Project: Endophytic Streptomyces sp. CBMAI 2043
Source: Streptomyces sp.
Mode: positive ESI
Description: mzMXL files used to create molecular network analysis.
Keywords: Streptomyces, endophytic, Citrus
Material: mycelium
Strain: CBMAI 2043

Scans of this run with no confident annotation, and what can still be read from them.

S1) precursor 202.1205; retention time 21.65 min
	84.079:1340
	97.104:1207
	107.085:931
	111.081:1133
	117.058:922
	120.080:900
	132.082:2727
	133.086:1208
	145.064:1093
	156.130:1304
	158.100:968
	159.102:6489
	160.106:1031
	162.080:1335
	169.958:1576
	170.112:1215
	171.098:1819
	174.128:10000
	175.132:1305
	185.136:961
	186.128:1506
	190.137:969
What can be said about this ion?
Ion C13H16NO+, likely [M+H]+ of C13H15NO; structure open. Much of the strong signal is not assigned to this ion.

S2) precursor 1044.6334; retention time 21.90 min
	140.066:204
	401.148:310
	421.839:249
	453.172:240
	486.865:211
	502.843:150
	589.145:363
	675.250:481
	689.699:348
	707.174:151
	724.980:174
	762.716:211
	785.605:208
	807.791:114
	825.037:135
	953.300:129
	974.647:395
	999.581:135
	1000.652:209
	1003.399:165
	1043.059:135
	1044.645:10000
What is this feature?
Mass differences fit CO2 to 1000.652, C2H7N to 999.581. No confident formula. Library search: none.

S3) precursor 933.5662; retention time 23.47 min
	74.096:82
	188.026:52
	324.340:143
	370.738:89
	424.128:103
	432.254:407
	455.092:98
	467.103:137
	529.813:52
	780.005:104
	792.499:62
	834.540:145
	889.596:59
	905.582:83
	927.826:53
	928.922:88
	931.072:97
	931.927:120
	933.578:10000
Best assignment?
Mass differences fit CO to 905.582. Small ions: 74.096 C4H12N+. No confident formula. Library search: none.

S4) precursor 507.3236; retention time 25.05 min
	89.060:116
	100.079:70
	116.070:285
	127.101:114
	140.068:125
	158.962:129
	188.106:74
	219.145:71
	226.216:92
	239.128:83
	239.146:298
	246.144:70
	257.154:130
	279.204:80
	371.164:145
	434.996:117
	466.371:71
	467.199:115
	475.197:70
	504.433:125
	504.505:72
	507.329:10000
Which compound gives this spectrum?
Small ions: 116.070 C5H10NO2+, 89.060 C4H9O2+. Commonly read as 89.060 (polyethylene glycol unit), though other structures fit. No confident formula. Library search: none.

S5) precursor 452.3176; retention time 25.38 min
	55.054:534 <C4H7+>
	57.070:1609 <C4H9+ (piece *CCCC)>
	73.065:588 <C4H9O+ (piece *OCCCC)>
	83.085:385
	89.060:10000 <C4H9O2+>
	101.096:1211 <C6H13O+ (piece *CCOCCCC)>
	107.071:1929 <C4H11O3+>
	111.045:1311 <C6H7O2+>
	145.123:6929 <C8H17O2+ (piece *CCOCCOCCCC)>
	146.126:651
	155.071:7456 <C8H11O3+>
	156.074:820
	157.086:2168 <C8H13O3+>
	163.133:8740 <C8H19O3+ (piece *OCCOCCOCCCC)>
	164.137:765
	173.082:1415 <C8H13O4+>
	217.108:2396 <C10H17O5+>
	255.160:1440
	261.134:1199
	317.197:2391
	318.199:582
	371.161:417
Identity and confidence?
Likely Bis[2-(2-butoxyethoxy)ethyl] hexandioate, CCCCOCCOCCOC(=O)CCCCC(=O)OCCOCCOCCCC (C22H42O8, [M+NH4]+). (p = 0.71).
Candidates for C22H42O8 [M+NH4]+, with the chance of each: Bis[2-(2-butoxyethoxy)ethyl] hexandioate, CCCCOCCOCCOC(=O)CCCCC(=O)OCCOCCOCCCC 0.71; bis[2-(2-butoxyethoxy)ethyl] 2-propylpropanedioate, CCCCOCCOCCOC(=O)C(CCC)C(=O)OCCOCCOCCCC 0.03; not listed 0.26

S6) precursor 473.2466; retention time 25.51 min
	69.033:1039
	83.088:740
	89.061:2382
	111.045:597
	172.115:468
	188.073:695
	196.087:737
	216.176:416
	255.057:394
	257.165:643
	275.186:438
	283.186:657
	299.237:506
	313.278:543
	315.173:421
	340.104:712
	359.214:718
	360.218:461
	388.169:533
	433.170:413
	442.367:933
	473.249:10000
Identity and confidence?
Best ion formula, uncertain: C22H42KO8+. This ion alone may not settle the call.

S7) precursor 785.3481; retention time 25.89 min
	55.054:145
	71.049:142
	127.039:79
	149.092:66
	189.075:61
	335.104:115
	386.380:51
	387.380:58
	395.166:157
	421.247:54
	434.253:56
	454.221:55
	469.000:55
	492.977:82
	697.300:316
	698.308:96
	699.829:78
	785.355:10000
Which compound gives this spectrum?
Small ions: 149.092 C5H13N2O3+, 55.054 C4H7+. No confident formula. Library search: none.

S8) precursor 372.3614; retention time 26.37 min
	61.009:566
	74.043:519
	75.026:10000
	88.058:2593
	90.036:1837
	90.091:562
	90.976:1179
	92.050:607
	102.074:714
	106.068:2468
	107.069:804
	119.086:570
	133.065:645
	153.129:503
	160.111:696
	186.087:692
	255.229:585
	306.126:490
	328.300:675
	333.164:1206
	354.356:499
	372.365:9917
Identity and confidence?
Small ions: 119.086 C9H11+, 92.050 C6H6N+, 90.091 C4H12NO+. No confident formula. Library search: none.

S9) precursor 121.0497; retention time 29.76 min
	52.017:193
	53.022:83
	54.036:104
	67.029:1392 <C3H3N2+ loss of C2H2N2>
	68.034:109
	77.014:215 <C4HN2+ loss of CH4N2>
	77.038:104
	94.040:3179 <C4H4N3+ loss of HCN>
	95.043:251
	107.075:67
	121.051:10000 <C5H5N4+ (precursor)>
Which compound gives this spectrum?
Tentatively Purine, c1ncc2nc[nH]c2n1 (C5H4N4, [M+H]+). (p = 0.69).
Candidates for C5H4N4 [M+H]+, with the chance of each: Purine, c1ncc2nc[nH]c2n1 0.69; 2,4,7,8-tetrazabicyclo[4.2.1]nona-1(8),2,4,6(9)-tetraene, C1=NC=Nc2cc1[nH]n2 0.03; not listed 0.28
